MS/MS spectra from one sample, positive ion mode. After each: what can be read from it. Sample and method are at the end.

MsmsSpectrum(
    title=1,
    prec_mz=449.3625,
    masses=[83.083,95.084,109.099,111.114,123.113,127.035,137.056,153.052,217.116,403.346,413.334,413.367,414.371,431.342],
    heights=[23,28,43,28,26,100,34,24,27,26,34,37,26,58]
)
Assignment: Best ion formula, uncertain: C28H49O4+. This scan alone may not settle the call. Much of the strong signal is not assigned to this ion. It comes off at 16.1 min.

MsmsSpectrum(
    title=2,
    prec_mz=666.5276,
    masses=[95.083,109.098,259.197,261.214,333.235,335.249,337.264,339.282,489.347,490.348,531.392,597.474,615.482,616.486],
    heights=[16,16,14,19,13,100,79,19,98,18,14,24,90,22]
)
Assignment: Best ion formula, uncertain: C39H72NO7+. This scan alone may not settle the call. Much of the strong signal is not assigned to this ion. It comes off at 16.1 min.

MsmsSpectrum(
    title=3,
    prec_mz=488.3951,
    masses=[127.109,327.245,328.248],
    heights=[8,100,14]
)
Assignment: Ion formula C27H54NO6+; adduct and structure open. This scan alone may not settle the call. Much of the strong signal is not assigned to this ion. It comes off at 16.1 min.

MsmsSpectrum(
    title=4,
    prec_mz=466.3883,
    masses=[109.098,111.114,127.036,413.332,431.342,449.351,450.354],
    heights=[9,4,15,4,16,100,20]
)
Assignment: Ion formula C28H52NO4+; adduct and structure open. This scan alone may not settle the call. It comes off at 16.1 min.

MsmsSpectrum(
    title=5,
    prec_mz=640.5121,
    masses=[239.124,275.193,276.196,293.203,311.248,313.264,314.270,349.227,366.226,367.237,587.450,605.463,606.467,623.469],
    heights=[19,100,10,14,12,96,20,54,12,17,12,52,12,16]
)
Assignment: Best ion formula, uncertain: C37H70NO7+. Another ion of the same compound would help confirm this. Much of the strong signal is not assigned to this ion. It comes off at 16.1 min.

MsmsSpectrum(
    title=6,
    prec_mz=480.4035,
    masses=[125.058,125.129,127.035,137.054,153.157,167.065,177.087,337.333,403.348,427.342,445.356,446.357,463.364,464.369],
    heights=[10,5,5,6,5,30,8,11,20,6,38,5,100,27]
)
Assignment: Best ion formula, uncertain: C29H54NO4+. This scan alone may not settle the call. It comes off at 16.1 min.

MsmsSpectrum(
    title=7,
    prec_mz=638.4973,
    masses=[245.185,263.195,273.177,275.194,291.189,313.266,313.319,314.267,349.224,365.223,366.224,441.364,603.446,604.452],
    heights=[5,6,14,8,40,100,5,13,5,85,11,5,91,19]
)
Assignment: Best ion formula, uncertain: C37H68NO7+. This scan alone may not settle the call. It comes off at 16.1 min.

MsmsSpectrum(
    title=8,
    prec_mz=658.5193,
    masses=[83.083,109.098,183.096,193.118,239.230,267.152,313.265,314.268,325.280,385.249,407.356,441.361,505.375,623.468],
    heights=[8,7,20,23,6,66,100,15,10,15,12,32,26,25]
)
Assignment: Ion formula C37H72NO8+; adduct and structure open. This scan alone may not settle the call. Much of the strong signal is not assigned to this ion. It comes off at 16.2 min.

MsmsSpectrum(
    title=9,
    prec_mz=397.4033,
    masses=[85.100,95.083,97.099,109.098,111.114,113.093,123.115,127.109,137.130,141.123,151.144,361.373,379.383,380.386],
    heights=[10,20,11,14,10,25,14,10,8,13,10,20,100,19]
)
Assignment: Ion formula C26H53O2+; adduct and structure open. This scan alone may not settle the call. Much of the strong signal is not assigned to this ion. It comes off at 16.2 min.

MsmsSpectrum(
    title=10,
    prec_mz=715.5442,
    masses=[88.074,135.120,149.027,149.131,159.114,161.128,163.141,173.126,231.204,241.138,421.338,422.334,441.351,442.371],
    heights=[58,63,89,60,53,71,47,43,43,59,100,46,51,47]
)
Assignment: Best ion formula, uncertain: C39H75N2O9+. Another ion of the same compound would help confirm this. It comes off at 16.2 min.
Peak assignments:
- 149.131 C11H17+
- 159.114 C7H15N2O2+
- 161.128 C7H17N2O2+
- 231.204 C12H27N2O2+
- 241.138 C8H21N2O6+
- 441.351 C26H49O5+

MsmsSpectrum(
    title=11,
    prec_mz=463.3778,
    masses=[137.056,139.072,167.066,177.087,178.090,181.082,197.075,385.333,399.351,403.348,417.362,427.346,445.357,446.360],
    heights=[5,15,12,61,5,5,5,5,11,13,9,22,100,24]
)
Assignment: Ion C29H51O4+, likely [M+H]+ of C29H50O4; structure open. Much of the strong signal is not assigned to this ion. It comes off at 16.2 min.

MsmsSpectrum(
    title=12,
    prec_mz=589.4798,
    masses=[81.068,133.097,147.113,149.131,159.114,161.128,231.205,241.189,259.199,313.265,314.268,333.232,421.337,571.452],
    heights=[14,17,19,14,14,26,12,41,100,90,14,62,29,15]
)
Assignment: Best ion formula, uncertain: C37H65O5+. This scan alone may not settle the call. Much of the strong signal is not assigned to this ion. It comes off at 16.3 min.

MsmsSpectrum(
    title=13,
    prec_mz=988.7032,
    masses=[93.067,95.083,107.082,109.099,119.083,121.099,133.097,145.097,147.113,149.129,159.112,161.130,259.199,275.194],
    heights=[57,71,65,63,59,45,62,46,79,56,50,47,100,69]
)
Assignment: Best ion formula, uncertain: C57H96NO12+. The selected precursor is its M+2 isotope peak. It comes off at 16.3 min.

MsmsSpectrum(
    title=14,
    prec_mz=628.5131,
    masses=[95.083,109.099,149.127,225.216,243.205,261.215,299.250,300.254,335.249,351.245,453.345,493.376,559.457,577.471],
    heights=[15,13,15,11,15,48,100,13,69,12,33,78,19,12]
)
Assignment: Ion formula C36H70NO7+; adduct and structure open. This scan alone may not settle the call. Much of the strong signal is not assigned to this ion. It comes off at 16.3 min.

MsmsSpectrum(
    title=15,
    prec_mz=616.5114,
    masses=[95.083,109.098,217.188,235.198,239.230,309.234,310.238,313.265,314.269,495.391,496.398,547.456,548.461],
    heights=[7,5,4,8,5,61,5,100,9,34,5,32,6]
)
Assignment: Best ion formula, uncertain: C35H70NO7+. This scan alone may not settle the call. Much of the strong signal is not assigned to this ion. It comes off at 16.3 min.

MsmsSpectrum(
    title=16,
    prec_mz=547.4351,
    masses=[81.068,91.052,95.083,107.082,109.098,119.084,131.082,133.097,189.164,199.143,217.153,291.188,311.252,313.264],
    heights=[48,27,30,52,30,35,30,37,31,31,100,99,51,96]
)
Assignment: Best ion formula, uncertain: C34H59O5+. This scan alone may not settle the call. It comes off at 16.4 min.

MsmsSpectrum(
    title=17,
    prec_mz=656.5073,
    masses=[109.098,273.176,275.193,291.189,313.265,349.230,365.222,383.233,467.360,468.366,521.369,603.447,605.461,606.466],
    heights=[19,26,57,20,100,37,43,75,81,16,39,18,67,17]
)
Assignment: Best ion formula, uncertain: C37H70NO8+. This scan alone may not settle the call. Much of the strong signal is not assigned to this ion. It comes off at 16.4 min.

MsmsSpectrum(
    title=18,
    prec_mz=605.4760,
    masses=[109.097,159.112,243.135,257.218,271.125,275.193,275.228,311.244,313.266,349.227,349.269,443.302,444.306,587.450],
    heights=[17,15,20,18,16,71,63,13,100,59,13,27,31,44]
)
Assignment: Best ion formula, uncertain: C37H65O6+. This scan alone may not settle the call. Much of the strong signal is not assigned to this ion. It comes off at 16.4 min.

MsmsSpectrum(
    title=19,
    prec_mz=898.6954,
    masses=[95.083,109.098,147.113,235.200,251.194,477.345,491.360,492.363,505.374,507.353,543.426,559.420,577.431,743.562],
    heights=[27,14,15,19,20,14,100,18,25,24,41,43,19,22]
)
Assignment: Best ion formula, uncertain: C51H96NO11+. It comes off at 16.4 min.
Peak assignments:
- 491.360 C26H51O8+
- 505.374 C27H53O8+
- 507.353 C26H51O9+
- 543.426 C31H59O7+
- 559.420 C31H59O8+
- 577.431 C31H61O9+
- 743.562 C42H79O10+

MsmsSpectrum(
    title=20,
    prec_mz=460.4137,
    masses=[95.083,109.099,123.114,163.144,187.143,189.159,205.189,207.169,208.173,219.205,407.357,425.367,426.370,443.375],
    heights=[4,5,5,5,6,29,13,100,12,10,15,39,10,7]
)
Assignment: Ion C30H54NO2+, likely [M+NH4]+ of C30H50O2; structure open. Much of the strong signal is not assigned to this ion. It comes off at 16.4 min.

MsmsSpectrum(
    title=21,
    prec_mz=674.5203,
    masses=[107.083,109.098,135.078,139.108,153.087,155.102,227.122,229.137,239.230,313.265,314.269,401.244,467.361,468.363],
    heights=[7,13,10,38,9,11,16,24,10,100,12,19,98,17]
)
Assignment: Ion formula C37H72NO9+; adduct and structure open. This scan alone may not settle the call. Much of the strong signal is not assigned to this ion. It comes off at 16.4 min.

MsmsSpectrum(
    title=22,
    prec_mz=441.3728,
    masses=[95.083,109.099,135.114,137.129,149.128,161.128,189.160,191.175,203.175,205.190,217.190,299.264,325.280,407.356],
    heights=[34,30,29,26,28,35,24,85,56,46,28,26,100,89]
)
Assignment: Ion formula C30H49O2+; adduct and structure open. Much of the strong signal is not assigned to this ion. It comes off at 16.4 min.

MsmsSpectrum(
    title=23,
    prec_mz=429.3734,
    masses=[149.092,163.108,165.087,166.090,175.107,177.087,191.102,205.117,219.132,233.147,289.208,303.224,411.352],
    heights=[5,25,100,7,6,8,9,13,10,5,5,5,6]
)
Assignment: Ion formula C29H49O2+; adduct and structure open. This scan alone may not settle the call. It comes off at 16.4 min.

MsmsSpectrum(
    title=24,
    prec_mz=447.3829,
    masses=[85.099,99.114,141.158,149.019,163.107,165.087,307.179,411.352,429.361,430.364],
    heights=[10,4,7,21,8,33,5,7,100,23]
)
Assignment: Ion formula C29H51O3+; adduct and structure open. This scan alone may not settle the call. Much of the strong signal is not assigned to this ion. It comes off at 16.5 min.

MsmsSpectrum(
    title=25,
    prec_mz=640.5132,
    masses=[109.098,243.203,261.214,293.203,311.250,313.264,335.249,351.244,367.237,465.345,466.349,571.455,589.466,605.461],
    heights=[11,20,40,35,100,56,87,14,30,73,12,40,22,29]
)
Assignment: Best ion formula, uncertain: C37H70NO7+. This scan alone may not settle the call. It comes off at 16.5 min.

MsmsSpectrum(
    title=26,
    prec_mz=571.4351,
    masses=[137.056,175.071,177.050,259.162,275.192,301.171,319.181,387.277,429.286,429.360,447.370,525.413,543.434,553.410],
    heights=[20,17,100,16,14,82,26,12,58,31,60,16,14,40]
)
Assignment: Best ion formula, uncertain: C34H60NaO5+. Another ion of the same compound would help confirm this. Much of the strong signal is not assigned to this ion. It comes off at 16.5 min.

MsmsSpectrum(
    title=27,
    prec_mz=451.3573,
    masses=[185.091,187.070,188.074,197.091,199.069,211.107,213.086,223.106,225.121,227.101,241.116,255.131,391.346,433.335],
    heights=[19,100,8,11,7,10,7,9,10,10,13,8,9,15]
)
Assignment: Best ion formula, uncertain: C29H48NaO2+. Another ion of the same compound would help confirm this. It comes off at 16.5 min.

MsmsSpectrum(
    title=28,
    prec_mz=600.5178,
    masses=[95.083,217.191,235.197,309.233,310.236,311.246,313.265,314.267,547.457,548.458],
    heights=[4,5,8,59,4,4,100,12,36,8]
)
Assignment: Best ion formula, uncertain: C35H70NO6+. This scan alone may not settle the call. Much of the strong signal is not assigned to this ion. It comes off at 16.6 min.

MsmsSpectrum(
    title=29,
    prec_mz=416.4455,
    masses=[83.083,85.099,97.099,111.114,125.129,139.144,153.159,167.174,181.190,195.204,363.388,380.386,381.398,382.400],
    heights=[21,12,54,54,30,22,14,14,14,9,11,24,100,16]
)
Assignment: Ion formula C26H58NO2+; adduct and structure open. This scan alone may not settle the call. Much of the strong signal is not assigned to this ion. It comes off at 16.6 min.

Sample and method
Organism: Euphorbia cyparissias
Mass spectrometer: Maxis II q-TOF
Preparation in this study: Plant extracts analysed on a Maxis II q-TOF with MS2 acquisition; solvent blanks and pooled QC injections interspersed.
Project: Various plant parts
